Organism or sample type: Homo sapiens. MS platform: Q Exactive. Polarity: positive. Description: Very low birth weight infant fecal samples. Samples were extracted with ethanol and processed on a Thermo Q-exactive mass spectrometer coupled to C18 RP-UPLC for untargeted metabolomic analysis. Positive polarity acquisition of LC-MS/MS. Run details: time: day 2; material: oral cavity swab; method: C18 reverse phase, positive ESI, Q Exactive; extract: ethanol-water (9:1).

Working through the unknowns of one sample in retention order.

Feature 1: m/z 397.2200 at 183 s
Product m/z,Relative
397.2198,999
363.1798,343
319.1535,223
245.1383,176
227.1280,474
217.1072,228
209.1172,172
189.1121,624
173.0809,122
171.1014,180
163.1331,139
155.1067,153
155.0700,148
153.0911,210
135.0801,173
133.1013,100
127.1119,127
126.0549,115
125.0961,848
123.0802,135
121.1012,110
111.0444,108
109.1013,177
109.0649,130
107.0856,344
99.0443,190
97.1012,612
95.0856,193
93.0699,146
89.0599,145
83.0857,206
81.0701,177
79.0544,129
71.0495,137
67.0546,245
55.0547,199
Fragments with one fitting formula: 163.1331 C8H19O3+, 133.1013 C10H13+, 121.1012 C9H13+, 111.0444 C6H7O2+, 109.1013 C8H13+, 107.0856 C8H11+, 97.1012 C7H13+, 95.0856 C7H11+, 93.0699 C7H9+, 89.0599 C4H9O2+, 83.0857 C6H11+, 81.0701 C6H9+, 79.0544 C6H7+, 71.0495 C4H7O+, 67.0546 C5H7+, 55.0547 C4H7+. Often a marker: 89.0599 (polyethylene glycol unit); isomers are possible. Ranked ion formulas (unconfirmed): C21H33O7+, score 0.26. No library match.

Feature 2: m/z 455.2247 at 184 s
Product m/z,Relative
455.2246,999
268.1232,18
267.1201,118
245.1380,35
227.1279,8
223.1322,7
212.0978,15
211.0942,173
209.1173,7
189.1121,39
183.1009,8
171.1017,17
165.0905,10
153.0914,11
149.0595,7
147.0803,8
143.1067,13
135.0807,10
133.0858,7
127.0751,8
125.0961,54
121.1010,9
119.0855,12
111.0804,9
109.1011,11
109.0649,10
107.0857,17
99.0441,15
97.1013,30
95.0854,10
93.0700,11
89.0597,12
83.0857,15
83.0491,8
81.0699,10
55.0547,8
Best ion formula, uncertain: C21H36NaO9+.
Fragment ions: m/z 455.2246 C21H36NaO9+ (precursor); m/z 267.1201 C12H20NaO5+; m/z 245.1380 C12H21O5+; m/z 227.1279 C12H19O4+; m/z 211.0942 C9H16NaO4+; m/z 189.1121 C9H17O4+; m/z 183.1009 C10H15O3+; m/z 171.1017 C9H15O3+; m/z 165.0905 C10H13O2+; m/z 153.0914 C9H13O2+; m/z 149.0595 C9H9O2+; m/z 147.0803 C10H11O+; m/z 143.1067 C8H15O2+; m/z 135.0807 C9H11O+; m/z 133.0858 C6H13O3+; m/z 127.0751 C7H11O2+; m/z 125.0961 C8H13O+; m/z 121.1010 C9H13+; m/z 119.0855 C9H11+; m/z 111.0804 C7H11O+; m/z 109.1011 C8H13+; m/z 109.0649 C7H9O+; m/z 107.0857 C8H11+; m/z 99.0441 C5H7O2+; m/z 97.1013 C7H13+; m/z 95.0854 C7H11+; m/z 93.0700 C7H9+; m/z 89.0597 C4H9O2+; m/z 83.0857 C6H11+; m/z 83.0491 C5H7O+; m/z 81.0699 C6H9+; m/z 55.0547 C4H7+

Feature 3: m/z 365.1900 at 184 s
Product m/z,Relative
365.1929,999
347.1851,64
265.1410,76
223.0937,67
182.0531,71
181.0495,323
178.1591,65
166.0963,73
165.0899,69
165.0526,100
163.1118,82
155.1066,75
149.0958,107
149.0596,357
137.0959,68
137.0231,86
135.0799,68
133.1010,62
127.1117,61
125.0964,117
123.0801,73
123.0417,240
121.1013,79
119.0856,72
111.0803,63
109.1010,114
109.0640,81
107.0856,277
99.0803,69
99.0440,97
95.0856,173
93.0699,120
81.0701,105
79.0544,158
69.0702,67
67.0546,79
Fragments with one fitting formula: 133.1010 C10H13+, 125.0964 C8H13O+, 121.1013 C9H13+, 119.0856 C9H11+, 109.1010 C8H13+, 107.0856 C8H11+, 95.0856 C7H11+, 93.0699 C7H9+, 81.0701 C6H9+, 79.0544 C6H7+, 69.0702 C5H9+, 67.0546 C5H7+. Formula: undetermined. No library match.

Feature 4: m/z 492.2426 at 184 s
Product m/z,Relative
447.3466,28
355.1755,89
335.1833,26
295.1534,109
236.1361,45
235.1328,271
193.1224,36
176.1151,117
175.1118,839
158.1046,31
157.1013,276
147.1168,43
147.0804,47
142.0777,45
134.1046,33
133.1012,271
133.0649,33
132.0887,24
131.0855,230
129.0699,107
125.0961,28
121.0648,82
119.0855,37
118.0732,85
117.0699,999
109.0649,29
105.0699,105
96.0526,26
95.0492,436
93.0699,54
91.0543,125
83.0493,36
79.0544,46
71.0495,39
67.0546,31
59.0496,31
C22H38NO11+; most likely C22H34O11 as [M+NH4]+. No structure assigned. Estimated probability 0.88.
Fragment ions: m/z 355.1755 C18H27O7+; m/z 295.1534 C16H23O5+; m/z 235.1328 C14H19O3+; m/z 175.1118 C12H15O+; m/z 157.1013 C12H13+; m/z 147.1168 C11H15+; m/z 147.0804 C10H11O+; m/z 133.1012 C10H13+; m/z 131.0855 C10H11+; m/z 129.0699 C10H9+; m/z 121.0648 C8H9O+; m/z 117.0699 C9H9+; m/z 105.0699 C8H9+; m/z 95.0492 C6H7O+; m/z 93.0699 C7H9+; m/z 91.0543 C7H7+; m/z 79.0544 C6H7+

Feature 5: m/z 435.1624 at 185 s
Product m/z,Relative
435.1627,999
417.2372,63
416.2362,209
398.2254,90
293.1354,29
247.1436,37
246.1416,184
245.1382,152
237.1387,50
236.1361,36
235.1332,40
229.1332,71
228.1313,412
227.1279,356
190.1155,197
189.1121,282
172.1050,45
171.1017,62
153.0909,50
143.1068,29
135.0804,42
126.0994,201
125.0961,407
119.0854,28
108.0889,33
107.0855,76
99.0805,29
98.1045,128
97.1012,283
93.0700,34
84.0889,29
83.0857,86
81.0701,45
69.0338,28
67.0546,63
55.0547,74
C20H28NaO9+; most likely C20H28O9 as [M+Na]+. No structure assigned. This ion alone may not settle the call. Estimated probability 0.79.
Fragment ions: m/z 435.1627 C20H28NaO9+ (precursor); m/z 293.1354 C14H22NaO5+; m/z 246.1416 C19H18+•; m/z 245.1382 C12H21O5+; m/z 235.1332 C14H19O3+; m/z 227.1279 C12H19O4+; m/z 189.1121 C9H17O4+; m/z 171.1017 C9H15O3+; m/z 153.0909 C9H13O2+; m/z 143.1068 C8H15O2+; m/z 135.0804 C9H11O+; m/z 125.0961 C8H13O+; m/z 119.0854 C9H11+; m/z 107.0855 C8H11+; m/z 99.0805 C6H11O+; m/z 97.1012 C7H13+; m/z 93.0700 C7H9+; m/z 83.0857 C6H11+; m/z 81.0701 C6H9+; m/z 69.0338 C4H5O+; m/z 67.0546 C5H7+; m/z 55.0547 C4H7+

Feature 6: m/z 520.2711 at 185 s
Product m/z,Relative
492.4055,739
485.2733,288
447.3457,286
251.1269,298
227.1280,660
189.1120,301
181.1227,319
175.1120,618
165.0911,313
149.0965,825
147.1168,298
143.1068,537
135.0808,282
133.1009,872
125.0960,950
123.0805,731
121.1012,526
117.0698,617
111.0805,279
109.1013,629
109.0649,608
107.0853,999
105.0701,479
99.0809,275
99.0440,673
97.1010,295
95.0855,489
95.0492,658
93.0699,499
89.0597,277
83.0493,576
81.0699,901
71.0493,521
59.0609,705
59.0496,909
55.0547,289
Fragments with one fitting formula: 149.0965 C10H13O+, 147.1168 C11H15+, 135.0808 C9H11O+, 133.1009 C10H13+, 121.1012 C9H13+, 117.0698 C9H9+, 109.1013 C8H13+, 107.0853 C8H11+, 105.0701 C8H9+, 99.0809 C6H11O+, 97.1010 C7H13+, 95.0855 C7H11+, 93.0699 C7H9+, 89.0597 C4H9O2+, 81.0699 C6H9+, 59.0609 C2H7N2+, 59.0496 C3H7O+, 55.0547 C4H7+. Often a marker: 89.0597 (polyethylene glycol unit); isomers are possible. Ranked ion formulas (unconfirmed): C31H38NO6+, score 0.11. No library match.

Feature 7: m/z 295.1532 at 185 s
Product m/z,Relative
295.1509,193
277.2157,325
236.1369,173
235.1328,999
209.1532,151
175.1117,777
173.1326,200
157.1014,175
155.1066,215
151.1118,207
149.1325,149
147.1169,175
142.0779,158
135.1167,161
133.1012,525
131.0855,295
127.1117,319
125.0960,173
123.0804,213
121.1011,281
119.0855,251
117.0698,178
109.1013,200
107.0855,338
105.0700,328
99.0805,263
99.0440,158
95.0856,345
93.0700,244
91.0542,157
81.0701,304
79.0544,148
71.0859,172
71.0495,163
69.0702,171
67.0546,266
Best ion formula, uncertain: C14H24NaO5+. This ion alone may not settle the call. Estimated probability 0.80.
Fragment ions: m/z 295.1509 C14H24NaO5+ (precursor); m/z 235.1328 C14H19O3+ (loss of H5NaO2); m/z 209.1532 C13H21O2+ (loss of CH3NaO3); m/z 175.1117 C12H15O+; m/z 173.1326 C13H17+; m/z 157.1014 C12H13+; m/z 155.1066 C9H15O2+; m/z 151.1118 C10H15O+; m/z 149.1325 C11H17+; m/z 147.1169 C11H15+; m/z 142.0779 C11H10+•; m/z 135.1167 C10H15+; m/z 133.1012 C10H13+; m/z 131.0855 C10H11+; m/z 127.1117 C8H15O+; m/z 125.0960 C8H13O+; m/z 123.0804 C8H11O+; m/z 121.1011 C9H13+; m/z 119.0855 C9H11+; m/z 117.0698 C9H9+; m/z 109.1013 C8H13+; m/z 107.0855 C8H11+; m/z 105.0700 C8H9+; m/z 99.0805 C6H11O+; m/z 99.0440 C5H7O2+; m/z 95.0856 C7H11+; m/z 93.0700 C7H9+; m/z 91.0542 C7H7+; m/z 81.0701 C6H9+; m/z 79.0544 C6H7+; m/z 71.0859 C5H11+; m/z 71.0495 C4H7O+; m/z 69.0702 C5H9+; m/z 67.0546 C5H7+

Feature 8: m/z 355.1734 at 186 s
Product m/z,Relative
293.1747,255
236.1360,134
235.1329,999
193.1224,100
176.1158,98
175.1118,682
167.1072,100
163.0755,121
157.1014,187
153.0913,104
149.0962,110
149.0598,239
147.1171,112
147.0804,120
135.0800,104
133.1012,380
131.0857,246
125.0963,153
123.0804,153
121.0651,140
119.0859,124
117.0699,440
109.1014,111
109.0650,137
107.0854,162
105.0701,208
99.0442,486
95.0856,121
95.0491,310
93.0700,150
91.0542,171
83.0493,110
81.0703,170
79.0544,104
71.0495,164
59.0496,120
C18H27O7+; most likely C18H26O7 as [M+H]+. No structure assigned. This scan alone may not settle the call. Estimated probability 0.82.
Fragment ions: m/z 293.1747 C17H25O4+ (loss of CH2O3); m/z 235.1329 C14H19O3+; m/z 193.1224 C12H17O2+; m/z 175.1118 C12H15O+; m/z 167.1072 C10H15O2+; m/z 163.0755 C10H11O2+; m/z 157.1014 C12H13+; m/z 153.0913 C9H13O2+; m/z 149.0962 C10H13O+; m/z 149.0598 C9H9O2+; m/z 147.1171 C11H15+; m/z 147.0804 C10H11O+; m/z 135.0800 C9H11O+; m/z 133.1012 C10H13+; m/z 131.0857 C10H11+; m/z 125.0963 C8H13O+; m/z 123.0804 C8H11O+; m/z 121.0651 C8H9O+; m/z 119.0859 C9H11+; m/z 117.0699 C9H9+; m/z 109.1014 C8H13+; m/z 109.0650 C7H9O+; m/z 107.0854 C8H11+; m/z 105.0701 C8H9+; m/z 99.0442 C5H7O2+; m/z 95.0856 C7H11+; m/z 95.0491 C6H7O+; m/z 93.0700 C7H9+; m/z 91.0542 C7H7+; m/z 83.0493 C5H7O+; m/z 81.0703 C6H9+; m/z 79.0544 C6H7+; m/z 71.0495 C4H7O+; m/z 59.0496 C3H7O+

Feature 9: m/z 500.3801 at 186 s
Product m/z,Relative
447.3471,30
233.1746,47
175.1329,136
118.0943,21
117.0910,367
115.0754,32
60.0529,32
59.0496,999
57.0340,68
Likely PPG (8), CC(O)COC(C)COC(C)COC(C)COC(C)COC(C)COC(C)COC(C)CO (C24H50O9, [M+NH4]+). Class: Organooxygen compounds. Estimated probability 0.72.
Chance of each structure for C24H50O9 [M+NH4]+: PPG (8), CC(O)COC(C)COC(C)COC(C)COC(C)COC(C)COC(C)COC(C)CO (0.72); CC(O)COC(C)COC(C)COC(C)COCC(C)OCC(C)OCC(C)OCC(C)O (0.06); not listed (0.22)
Fragment ions: m/z 233.1746 C12H25O4+; m/z 175.1329 C9H19O3+; m/z 117.0910 C6H13O2+; m/z 59.0496 C3H7O+; m/z 57.0340 C3H5O+

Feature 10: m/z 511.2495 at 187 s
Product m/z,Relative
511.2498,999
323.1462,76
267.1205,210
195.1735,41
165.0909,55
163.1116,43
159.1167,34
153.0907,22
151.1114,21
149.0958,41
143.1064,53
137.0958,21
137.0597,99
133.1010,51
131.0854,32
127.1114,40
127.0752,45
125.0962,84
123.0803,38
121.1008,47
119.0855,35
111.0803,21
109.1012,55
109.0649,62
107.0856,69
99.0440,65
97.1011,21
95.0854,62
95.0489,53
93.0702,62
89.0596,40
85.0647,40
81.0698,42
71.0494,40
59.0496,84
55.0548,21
Best ion formula, uncertain: C24H40NaO10+. Estimated probability 0.88.
Fragment ions: m/z 511.2498 C24H40NaO10+ (precursor); m/z 323.1462 C15H24NaO6+; m/z 267.1205 C12H20NaO5+; m/z 195.1735 C13H23O+; m/z 165.0909 C10H13O2+; m/z 163.1116 C11H15O+; m/z 159.1167 C12H15+; m/z 153.0907 C9H13O2+; m/z 151.1114 C10H15O+; m/z 149.0958 C10H13O+; m/z 143.1064 C8H15O2+; m/z 137.0958 C9H13O+; m/z 137.0597 C8H9O2+; m/z 133.1010 C10H13+; m/z 131.0854 C10H11+; m/z 127.1114 C8H15O+; m/z 127.0752 C7H11O2+; m/z 125.0962 C8H13O+; m/z 123.0803 C8H11O+; m/z 121.1008 C9H13+; m/z 119.0855 C9H11+; m/z 111.0803 C7H11O+; m/z 109.1012 C8H13+; m/z 109.0649 C7H9O+; m/z 107.0856 C8H11+; m/z 99.0440 C5H7O2+; m/z 97.1011 C7H13+; m/z 95.0854 C7H11+; m/z 95.0489 C6H7O+; m/z 93.0702 C7H9+; m/z 89.0596 C4H9O2+; m/z 85.0647 C5H9O+; m/z 81.0698 C6H9+; m/z 71.0494 C4H7O+; m/z 59.0496 C3H7O+; m/z 55.0548 C4H7+

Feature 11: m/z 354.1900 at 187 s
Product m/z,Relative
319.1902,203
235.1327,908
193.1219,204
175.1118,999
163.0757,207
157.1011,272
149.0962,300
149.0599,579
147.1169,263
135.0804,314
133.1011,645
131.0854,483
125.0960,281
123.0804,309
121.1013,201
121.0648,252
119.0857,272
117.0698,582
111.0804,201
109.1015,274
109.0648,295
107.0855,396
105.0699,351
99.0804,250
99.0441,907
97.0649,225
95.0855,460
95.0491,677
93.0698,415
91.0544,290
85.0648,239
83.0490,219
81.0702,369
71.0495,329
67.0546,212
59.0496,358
Best ion formula, uncertain: C16H29NNaO6+. This ion alone may not settle the call. Estimated probability 0.78.
Fragment ions: m/z 235.1327 C14H19O3+; m/z 193.1219 C12H17O2+; m/z 175.1118 C12H15O+; m/z 163.0757 C10H11O2+; m/z 157.1011 C12H13+; m/z 149.0962 C10H13O+; m/z 149.0599 C9H9O2+; m/z 147.1169 C11H15+; m/z 135.0804 C9H11O+; m/z 133.1011 C10H13+; m/z 131.0854 C10H11+; m/z 125.0960 C8H13O+; m/z 123.0804 C8H11O+; m/z 121.1013 C9H13+; m/z 121.0648 C8H9O+; m/z 119.0857 C9H11+; m/z 117.0698 C9H9+; m/z 111.0804 C7H11O+; m/z 109.1015 C8H13+; m/z 109.0648 C7H9O+; m/z 107.0855 C8H11+; m/z 105.0699 C8H9+; m/z 99.0804 C6H11O+; m/z 99.0441 C5H7O2+; m/z 97.0649 C6H9O+; m/z 95.0855 C7H11+; m/z 95.0491 C6H7O+; m/z 93.0698 C7H9+; m/z 91.0544 C7H7+; m/z 85.0648 C5H9O+; m/z 83.0490 C5H7O+; m/z 81.0702 C6H9+; m/z 71.0495 C4H7O+; m/z 67.0546 C5H7+; m/z 59.0496 C3H7O+

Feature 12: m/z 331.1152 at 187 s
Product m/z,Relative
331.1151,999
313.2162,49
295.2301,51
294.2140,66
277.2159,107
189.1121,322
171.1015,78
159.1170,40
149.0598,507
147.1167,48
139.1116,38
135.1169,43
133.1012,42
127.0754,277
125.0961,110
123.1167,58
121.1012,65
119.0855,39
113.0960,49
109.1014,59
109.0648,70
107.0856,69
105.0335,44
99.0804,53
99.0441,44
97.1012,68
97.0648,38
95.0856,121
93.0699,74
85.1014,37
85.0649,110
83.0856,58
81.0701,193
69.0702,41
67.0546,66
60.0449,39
Fragments with one fitting formula: 159.1170 C12H15+, 147.1167 C11H15+, 135.1169 C10H15+, 133.1012 C10H13+, 123.1167 C9H15+, 121.1012 C9H13+, 119.0855 C9H11+, 109.1014 C8H13+, 107.0856 C8H11+, 97.1012 C7H13+, 95.0856 C7H11+, 93.0699 C7H9+, 85.1014 C6H13+, 83.0856 C6H11+, 81.0701 C6H9+, 69.0702 C5H9+, 67.0546 C5H7+, 60.0449 C2H6NO+. Ranked ion formulas (unconfirmed): C11H24O9P+, score 0.34; C16H18F3O4+, score 0.17; C16H20NaO6+, score 0.15. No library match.

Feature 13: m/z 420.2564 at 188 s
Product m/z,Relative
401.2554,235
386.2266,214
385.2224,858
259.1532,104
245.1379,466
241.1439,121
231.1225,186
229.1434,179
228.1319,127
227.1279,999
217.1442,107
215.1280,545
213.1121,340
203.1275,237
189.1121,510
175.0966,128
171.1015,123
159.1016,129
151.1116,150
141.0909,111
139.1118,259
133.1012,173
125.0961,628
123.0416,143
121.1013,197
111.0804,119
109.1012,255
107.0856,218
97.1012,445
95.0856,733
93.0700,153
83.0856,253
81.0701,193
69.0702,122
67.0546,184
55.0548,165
Best ion formula, uncertain: C20H38NO8+. This scan alone may not settle the call. Estimated probability 0.61.
Fragment ions: m/z 385.2224 C20H33O7+ (loss of H2O + NH3); m/z 259.1532 C13H23O5+; m/z 245.1379 C12H21O5+; m/z 241.1439 C13H21O4+; m/z 231.1225 C11H19O5+; m/z 229.1434 C12H21O4+; m/z 227.1279 C12H19O4+; m/z 217.1442 C11H21O4+; m/z 215.1280 C11H19O4+; m/z 213.1121 C11H17O4+; m/z 203.1275 C10H19O4+; m/z 189.1121 C9H17O4+; m/z 175.0966 C8H15O4+; m/z 171.1015 C9H15O3+; m/z 159.1016 C8H15O3+; m/z 151.1116 C10H15O+; m/z 141.0909 C8H13O2+; m/z 139.1118 C9H15O+; m/z 133.1012 C10H13+; m/z 125.0961 C8H13O+; m/z 121.1013 C9H13+; m/z 111.0804 C7H11O+; m/z 109.1012 C8H13+; m/z 107.0856 C8H11+; m/z 97.1012 C7H13+; m/z 95.0856 C7H11+; m/z 93.0700 C7H9+; m/z 83.0856 C6H11+; m/z 81.0701 C6H9+; m/z 69.0702 C5H9+; m/z 67.0546 C5H7+; m/z 55.0548 C4H7+

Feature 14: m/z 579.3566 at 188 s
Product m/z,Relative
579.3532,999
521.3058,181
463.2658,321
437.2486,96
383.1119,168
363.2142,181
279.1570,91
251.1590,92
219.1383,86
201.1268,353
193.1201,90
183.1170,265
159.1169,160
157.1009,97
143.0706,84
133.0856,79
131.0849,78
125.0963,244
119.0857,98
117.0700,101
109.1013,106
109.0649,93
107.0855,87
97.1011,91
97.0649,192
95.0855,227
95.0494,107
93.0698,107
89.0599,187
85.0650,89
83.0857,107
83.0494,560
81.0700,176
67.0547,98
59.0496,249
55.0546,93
Fragments with one fitting formula: 159.1169 C12H15+, 157.1009 C12H13+, 143.0706 C7H11O3+, 131.0849 C10H11+, 125.0963 C8H13O+, 119.0857 C9H11+, 117.0700 C9H9+, 109.1013 C8H13+, 107.0855 C8H11+, 97.1011 C7H13+, 95.0855 C7H11+, 95.0494 C6H7O+, 93.0698 C7H9+, 89.0599 C4H9O2+, 85.0650 C5H9O+, 83.0857 C6H11+, 83.0494 C5H7O+, 81.0700 C6H9+, 67.0547 C5H7+, 59.0496 C3H7O+, 55.0546 C4H7+. Often a marker: 89.0599 (polyethylene glycol unit); isomers are possible. Formula: undetermined. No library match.

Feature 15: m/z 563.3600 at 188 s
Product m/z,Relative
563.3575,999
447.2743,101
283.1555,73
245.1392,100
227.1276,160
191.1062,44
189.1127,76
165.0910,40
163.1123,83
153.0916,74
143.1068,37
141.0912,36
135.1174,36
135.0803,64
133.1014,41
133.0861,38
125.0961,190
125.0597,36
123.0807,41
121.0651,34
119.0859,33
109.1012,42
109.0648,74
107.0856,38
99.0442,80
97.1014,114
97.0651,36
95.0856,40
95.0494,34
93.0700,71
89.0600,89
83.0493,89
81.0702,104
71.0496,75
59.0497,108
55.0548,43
Fragments with one fitting formula: 163.1123 C11H15O+, 135.1174 C10H15+, 133.1014 C10H13+, 123.0807 C8H11O+, 121.0651 C8H9O+, 119.0859 C9H11+, 109.1012 C8H13+, 107.0856 C8H11+, 97.1014 C7H13+, 97.0651 C6H9O+, 95.0856 C7H11+, 95.0494 C6H7O+, 93.0700 C7H9+, 89.0600 C4H9O2+, 81.0702 C6H9+, 71.0496 C4H7O+, 59.0497 C3H7O+, 55.0548 C4H7+. Often a marker: 89.0600 (polyethylene glycol unit); isomers are possible. Ranked ion formulas (unconfirmed): C32H51O8+, score 0.35. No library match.
